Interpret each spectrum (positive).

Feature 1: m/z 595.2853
m/z 244.1307 intensité 13 (C13H19NNaO2+); m/z 339.1440 intensité 30; m/z 342.1425 intensité 11 (C16H21N3NaO4+); m/z 385.1495 intensité 20; m/z 439.1973 intensité 49; m/z 465.1766 intensité 46; m/z 482.2027 intensité 100; m/z 552.2819 intensité 43; m/z 578.2623 intensité 28; m/z 595.2884 intensité 98 (C28H40N6NaO7+ (precursor))
Ion C28H40N6NaO7+, likely [M+Na]+ of C28H40N6O7; structure open. This ion alone may not settle the call. Elutes at 5.7 min.

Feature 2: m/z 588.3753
m/z 86.0963 intensité 100 (C5H12N+); m/z 120.0806 intensité 23 (C8H10N+); m/z 183.1495 intensité 52 (C10H19N2O+); m/z 211.1445 intensité 37 (C11H19N2O2+); m/z 217.1341 intensité 69 (C13H17N2O+); m/z 245.1292 intensité 58 (C14H17N2O2+); m/z 324.2282 intensité 20 (C17H30N3O3+); m/z 358.2136 intensité 40; m/z 471.2980 intensité 19; m/z 588.3767 intensité 18 (C31H50N5O6+ (precursor))
Tentatively CCC(C)C(NC(=O)C1CCCN1C(=O)C(N)Cc1ccccc1)C(=O)NC(CC(C)C)C(=O)NC(C(=O)O)C(C)C or a related isomer (C31H49N5O6, [M+H]+). Elutes at 5.7 min.
Ranked candidates for C31H49N5O6 [M+H]+: CCC(C)C(NC(=O)C(NC(=O)C1CCCN1C(=O)C(N)Cc1ccccc1)C(C)CC)C(=O)NC(C(=O)O)C(C)C, p=30%; CCC(C)C(NC(=O)C1CCCN1C(=O)C(N)Cc1ccccc1)C(=O)NC(CC(C)C)C(=O)NC(C(=O)O)C(C)C, p=8%; not listed, p=62%

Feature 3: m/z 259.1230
m/z 91.0541 intensité 21 (C7H7+); m/z 103.0541 intensité 6 (C8H7+); m/z 111.0551 intensité 11; m/z 120.0802 intensité 9 (C8H10N+); m/z 169.1028 intensité 4; m/z 181.0763 intensité 60 (C12H9N2+); m/z 207.8767 intensité 8; m/z 225.8871 intensité 5; m/z 252.1667 intensité 4; m/z 259.1236 intensité 100 (C18H15N2+ (precursor))
Ion C18H15N2+, likely [M+H]+ of C18H14N2; structure open. Elutes at 5.7 min.
Ranked candidates for C18H14N2 [M+H]+: 2-benzyl-1H-benzo[f]benzimidazole, c1ccc(Cc2nc3cc4ccccc4cc3[nH]2)cc1, p=14%; Marinoquinoline C, c1ccc(Cc2nc3ccccc3c3cc[nH]c23)cc1, p=8%; 4-benzylpyrrolo[1,2-a]quinoxaline, c1ccc(Cc2nc3ccccc3n3cccc23)cc1, p=5%; not listed, p=73%

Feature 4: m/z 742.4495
m/z 98.0614 intensité 5; m/z 120.0825 intensité 10; m/z 143.1201 intensité 7; m/z 217.1374 intensité 13; m/z 245.1329 intensité 11 (C19H17+); m/z 279.1761 intensité 8; m/z 342.1879 intensité 5; m/z 360.1986 intensité 6 (C13H26N7O5+); m/z 376.2307 intensité 15 (C14H30N7O5+); m/z 473.2847 intensité 100
Ion C38H60N7O8+, likely [M+H]+ of C38H59N7O8; structure open. A better scan would help confirm this. Elutes at 5.8 min.
Ranked candidates for C38H59N7O8 [M+H]+: CCC(C)C(NC(=O)C1CCCN1C(=O)C(Cc1ccccc1)NC(=O)C1CCCN1C(=O)CN)C(=O)NC(CC(C)C)C(=O)NC(C(=O)O)C(C)C, p=14%; CCC(C)C(NC(=O)C(NC(=O)C1CCCN1C(=O)C(Cc1ccccc1)NC(=O)C1CCCN1C(=O)CN)C(C)CC)C(=O)NC(C(=O)O)C(C)C, p=14%; not listed, p=72%

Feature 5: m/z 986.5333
m/z 136.0752 intensité 14 (C8H10NO+); m/z 155.0810 intensité 15 (C7H11N2O2+); m/z 217.1333 intensité 25 (C13H17N2O+); m/z 229.1545 intensité 64 (C11H21N2O3+); m/z 245.1284 intensité 16 (C14H17N2O2+); m/z 286.1762 intensité 23; m/z 337.2231 intensité 14; m/z 383.2292 intensité 100; m/z 627.3488 intensité 49; m/z 790.4086 intensité 17
Ion C51H72N9O11+, likely [M+H]+ of C51H71N9O11; structure open. A better scan would help confirm this. Elutes at 5.7 min.

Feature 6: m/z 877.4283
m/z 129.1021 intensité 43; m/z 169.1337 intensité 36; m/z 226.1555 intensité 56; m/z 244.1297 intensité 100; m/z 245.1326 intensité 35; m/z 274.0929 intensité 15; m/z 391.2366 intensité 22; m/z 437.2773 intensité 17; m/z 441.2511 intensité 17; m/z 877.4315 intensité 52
By mass alone: 169.1337 C9H17N2O+, 129.1021 C6H13N2O+. Elutes at 5.7 min.

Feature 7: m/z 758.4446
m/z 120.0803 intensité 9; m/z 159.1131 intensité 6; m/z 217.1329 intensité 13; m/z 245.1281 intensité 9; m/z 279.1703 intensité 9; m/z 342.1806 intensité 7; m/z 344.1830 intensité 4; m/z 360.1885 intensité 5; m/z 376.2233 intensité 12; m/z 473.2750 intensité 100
By mass alone: 159.1131 C7H15N2O2+, 120.0803 C8H10N+. Elutes at 5.8 min.

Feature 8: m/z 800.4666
m/z 183.1494 intensité 21 (C10H19N2O+); m/z 221.1040 intensité 21 (C10H13N4O2+); m/z 229.1553 intensité 100 (C11H21N2O3+); m/z 249.0987 intensité 67 (C11H13N4O3+); m/z 362.1835 intensité 73; m/z 439.2943 intensité 25; m/z 459.2377 intensité 24; m/z 473.2781 intensité 18; m/z 544.3274 intensité 20; m/z 572.3226 intensité 37 (C32H46NO8+)
Ion C39H62N9O9+, likely [M+H]+ of C39H61N9O9; structure open. Elutes at 5.8 min.

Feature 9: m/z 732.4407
m/z 110.0728 intensité 19; m/z 153.0795 intensité 32; m/z 181.0751 intensité 50 (C12H9N2+); m/z 229.1590 intensité 100 (C16H21O+); m/z 249.1384 intensité 13 (C17H17N2+); m/z 251.1546 intensité 24 (C17H19N2+); m/z 294.1618 intensité 48 (C20H22O2+•); m/z 439.2999 intensité 29; m/z 504.3027 intensité 14; m/z 591.5462 intensité 32
Tentative composition C35H58N9O8+. Elutes at 5.8 min.

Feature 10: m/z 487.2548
m/z 70.0648 intensité 22 (C4H8N+); m/z 86.0960 intensité 50 (C5H12N+); m/z 116.0702 intensité 100 (C5H10NO2+); m/z 120.0804 intensité 3; m/z 229.1547 intensité 6 (C11H21N2O3+); m/z 231.1128 intensité 7 (C13H15N2O2+)
Tentative composition C25H35N4O6+. Elutes at 5.7 min.
Ranked candidates for C25H34N4O6 [M+H]+: CC(C)CC(NC(=O)C(Cc1ccccc1)NC(=O)C1CCC(=O)N1)C(=O)N1CCCC1C(=O)O (in silico), p=14%; not listed, p=86%

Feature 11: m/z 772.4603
m/z 120.0803 intensité 7 (C8H10N+); m/z 173.1281 intensité 7 (C8H17N2O2+); m/z 217.1333 intensité 11 (C13H17N2O+); m/z 245.1278 intensité 9 (C14H17N2O2+); m/z 279.1701 intensité 7 (C15H23N2O3+); m/z 342.1798 intensité 4; m/z 360.1913 intensité 6 (C19H26N3O4+); m/z 376.2232 intensité 14; m/z 473.2751 intensité 100; m/z 572.3432 intensité 4 (C30H46N5O6+)
Ion C39H62N7O9+, likely [M+H]+ of C39H61N7O9; structure open. Likely class: Polypeptides. Elutes at 5.8 min.

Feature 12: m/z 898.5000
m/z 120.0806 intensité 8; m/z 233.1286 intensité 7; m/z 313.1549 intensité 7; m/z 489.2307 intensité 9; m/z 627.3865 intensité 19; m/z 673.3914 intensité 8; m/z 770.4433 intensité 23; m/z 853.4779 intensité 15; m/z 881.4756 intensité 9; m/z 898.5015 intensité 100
Mass differences fit CH3NO to 853.4779. By mass alone: 120.0806 C8H10N+. Possible markers: 120.0806 (phenylalanine immonium). Elutes at 5.8 min.

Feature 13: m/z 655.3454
m/z 98.0598 intensité 13 (C5H8NO+); m/z 126.0551 intensité 11 (C6H8NO2+); m/z 127.0867 intensité 12 (C6H11N2O+); m/z 155.0816 intensité 18 (C7H11N2O2+); m/z 229.1553 intensité 100 (C11H21N2O3+); m/z 245.1295 intensité 12 (C14H17N2O2+); m/z 255.1143 intensité 7; m/z 273.1239 intensité 6 (C15H17N2O3+); m/z 286.1777 intensité 23; m/z 383.2308 intensité 90 (C20H33NO6+•)
Tentative composition C32H51N2O12+. This ion alone may not settle the call. Elutes at 5.8 min.

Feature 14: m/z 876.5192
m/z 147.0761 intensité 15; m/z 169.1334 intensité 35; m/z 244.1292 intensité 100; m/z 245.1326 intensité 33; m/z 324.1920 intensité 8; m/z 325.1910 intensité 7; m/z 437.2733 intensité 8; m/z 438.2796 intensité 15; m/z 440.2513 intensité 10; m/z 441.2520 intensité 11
By mass alone: 169.1334 C9H17N2O+, 147.0761 C5H11N2O3+. Elutes at 5.8 min.

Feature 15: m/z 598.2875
m/z 130.0663 intensité 2; m/z 169.1337 intensité 8 (C9H17N2O+); m/z 183.1496 intensité 6 (C10H19N2O+); m/z 199.1081 intensité 3; m/z 227.1187 intensité 23 (C14H15N2O+); m/z 255.1136 intensité 100 (C15H15N2O2+); m/z 283.1089 intensité 60 (C16H15N2O3+); m/z 316.1881 intensité 2; m/z 344.1830 intensité 5; m/z 380.1627 intensité 26 (C23H24O5+•)
Ion C30H40N5O8+, likely [M+H]+ of C30H39N5O8; structure open. Elutes at 5.8 min.

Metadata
Source: Escherichia coli
Mass spectrometer: Orbitrap ID-X
Preparation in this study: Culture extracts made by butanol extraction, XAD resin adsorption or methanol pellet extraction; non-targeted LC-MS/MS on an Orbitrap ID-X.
Method: Orbitrap ID-X LC-MS/MS
Medium: LB
Extract: methanol pellet extraction
Project: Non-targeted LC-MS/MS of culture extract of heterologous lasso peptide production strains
